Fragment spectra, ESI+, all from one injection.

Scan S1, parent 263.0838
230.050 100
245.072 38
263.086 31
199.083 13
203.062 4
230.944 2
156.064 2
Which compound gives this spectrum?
C13H15N2O2S+; most likely C13H14N2O2S as [M+H]+. No structure assigned. Retention time: 648 s.
Candidates for C13H14N2O2S [M+H]+, with the chance of each: 0.46 COc1cc(-c2ccccn2)nc(CO)c1SC; 0.54 something else
Peak formulas, by exact mass: 245.072 C13H13N2OS+; 263.086 C13H15N2O2S+ precursor

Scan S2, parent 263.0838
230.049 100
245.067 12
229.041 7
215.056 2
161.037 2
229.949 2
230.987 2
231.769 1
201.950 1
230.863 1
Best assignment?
C13H15N2O2S+; most likely C13H14N2O2S as [M+H]+. No structure assigned. Retention time: 661 s.
Candidates for C13H14N2O2S [M+H]+, with the chance of each: 0.46 COc1cc(-c2ccccn2)nc(CO)c1SC; 0.54 something else
Peak formulas, by exact mass: 229.041 C12H9N2OS+

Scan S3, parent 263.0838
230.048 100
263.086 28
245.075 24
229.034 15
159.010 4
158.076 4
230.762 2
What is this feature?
C13H15N2O2S+; most likely C13H14N2O2S as [M+H]+. No structure assigned. A better scan would help confirm this. Retention time: 673 s.
Candidates for C13H14N2O2S [M+H]+, with the chance of each: 0.33 COc1cc(-c2ccccn2)nc(CO)c1SC; 0.67 something else
Peak formulas, by exact mass: 245.075 C13H13N2OS+; 263.086 C13H15N2O2S+ precursor

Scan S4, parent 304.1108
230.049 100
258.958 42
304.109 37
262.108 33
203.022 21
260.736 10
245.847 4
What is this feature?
Tentative composition C15H18N3O2S+. Another ion of the same compound would help confirm this. Retention time: 711 s.

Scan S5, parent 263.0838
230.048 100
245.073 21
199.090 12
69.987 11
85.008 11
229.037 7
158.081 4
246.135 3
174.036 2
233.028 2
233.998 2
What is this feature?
C13H15N2O2S+; most likely C13H14N2O2S as [M+H]+. No structure assigned. Retention time: 713 s.
Candidates for C13H14N2O2S [M+H]+, with the chance of each: 0.46 COc1cc(-c2ccccn2)nc(CO)c1SC; 0.54 something else
Peak formulas, by exact mass: 245.073 C13H13N2OS+

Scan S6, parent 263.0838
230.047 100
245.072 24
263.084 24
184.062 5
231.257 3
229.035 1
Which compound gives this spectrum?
Neutral losses: H2O to 245.072. Ranked ion formulas (unconfirmed): C14H16O3P+ 0.51; C15H16ClO2+ 0.37; C16H11N2O2+ 0.08. Top candidate: [M+H]+ of C14H15O3P. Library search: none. Retention time: 715 s.

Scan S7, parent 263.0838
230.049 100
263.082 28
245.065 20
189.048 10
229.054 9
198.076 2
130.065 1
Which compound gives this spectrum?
C13H15N2O2S+; most likely C13H14N2O2S as [M+H]+. No structure assigned. Retention time: 728 s.
Candidates for C13H14N2O2S [M+H]+, with the chance of each: 0.46 COc1cc(-c2ccccn2)nc(CO)c1SC; 0.54 something else
Peak formulas, by exact mass: 189.048 C10H9N2S+; 263.082 C13H15N2O2S+ precursor

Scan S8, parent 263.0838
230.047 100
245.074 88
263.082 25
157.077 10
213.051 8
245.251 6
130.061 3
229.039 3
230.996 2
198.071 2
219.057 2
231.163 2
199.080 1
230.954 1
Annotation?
Tentative composition C13H15N2O2S+. A better scan would help confirm this. Retention time: 739 s.

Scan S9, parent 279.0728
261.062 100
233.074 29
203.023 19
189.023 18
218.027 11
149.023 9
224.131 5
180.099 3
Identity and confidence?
Neutral losses: H2O to 261.062. Ranked ion formulas (unconfirmed): C9H16N2O6P+ 0.34. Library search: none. Retention time: 741 s.

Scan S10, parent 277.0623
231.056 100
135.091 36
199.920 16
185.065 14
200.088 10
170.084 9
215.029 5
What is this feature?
Neutral losses: CH2O2 to 231.056. Ranked ion formulas (unconfirmed): C13H13N2O3S+ 0.32. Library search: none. Retention time: 758 s.

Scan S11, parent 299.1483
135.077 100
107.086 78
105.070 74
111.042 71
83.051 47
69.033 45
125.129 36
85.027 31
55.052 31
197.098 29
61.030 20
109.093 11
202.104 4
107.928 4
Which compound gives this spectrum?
C15H23O6+; most likely C15H22O6 as [M+H]+. No structure assigned. A better scan would help confirm this. Retention time: 762 s.
Peak formulas, by exact mass: 61.030 C2H5O2+; 69.033 C4H5O+; 85.027 C4H5O2+; 105.070 C8H9+; 107.086 C8H11+; 111.042 C6H7O2+

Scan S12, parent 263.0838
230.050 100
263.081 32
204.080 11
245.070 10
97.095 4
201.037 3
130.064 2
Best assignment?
C13H15N2O2S+; most likely C13H14N2O2S as [M+H]+. No structure assigned. Retention time: 768 s.
Candidates for C13H14N2O2S [M+H]+, with the chance of each: 0.46 COc1cc(-c2ccccn2)nc(CO)c1SC; 0.54 something else

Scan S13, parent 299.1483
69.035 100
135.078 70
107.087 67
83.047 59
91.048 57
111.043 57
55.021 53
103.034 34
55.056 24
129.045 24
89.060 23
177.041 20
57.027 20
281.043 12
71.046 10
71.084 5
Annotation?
Composition C15H23O6+; not identified further. A better scan would help confirm this. Much of the strong signal is not assigned to this ion. Retention time: 775 s.

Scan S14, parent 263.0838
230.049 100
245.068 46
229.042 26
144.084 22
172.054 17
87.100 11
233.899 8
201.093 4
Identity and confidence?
C13H15N2O2S+; most likely C13H14N2O2S as [M+H]+. No structure assigned. Retention time: 780 s.
Candidates for C13H14N2O2S [M+H]+, with the chance of each: 0.46 COc1cc(-c2ccccn2)nc(CO)c1SC; 0.54 something else
Peak formulas, by exact mass: 229.042 C12H9N2OS+

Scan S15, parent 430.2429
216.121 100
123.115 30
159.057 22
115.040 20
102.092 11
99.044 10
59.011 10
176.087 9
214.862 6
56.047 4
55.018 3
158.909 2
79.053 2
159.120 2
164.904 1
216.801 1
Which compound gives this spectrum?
[M+H]+ of C21H35NO8; best candidate, uncertain: COC(=O)CCC(=O)OCCN1C(C)(C)CC(OC(=O)CCC(=O)OC)CC1(C)C. Likely class: Carboxylic acids and derivatives. Retention time: 785 s.
Candidates for C21H35NO8 [M+H]+, with the chance of each: 0.64 COC(=O)CCC(=O)OCCN1C(C)(C)CC(OC(=O)CCC(=O)OC)CC1(C)C; 0.03 CC1(C)CC(OC(=O)CCCC(=O)O)CC(C)(C)N1CCOC(=O)CCCC(=O)O (in silico); 0.33 something else
Peak formulas, by exact mass: 59.011 C2H3O2+; 99.044 C5H7O2+; 102.092 C5H12NO+; 115.040 C5H7O3+; 123.115 C9H15+; 216.121 C10H18NO4+

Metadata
Species: Streptomyces sp.
Instrument: 6530A Q-TOF LC/MS
Sample: latitude and longitude as deposited: 26.59 N, 102.03 W
Title: Mexican Actinobacterial Isolates
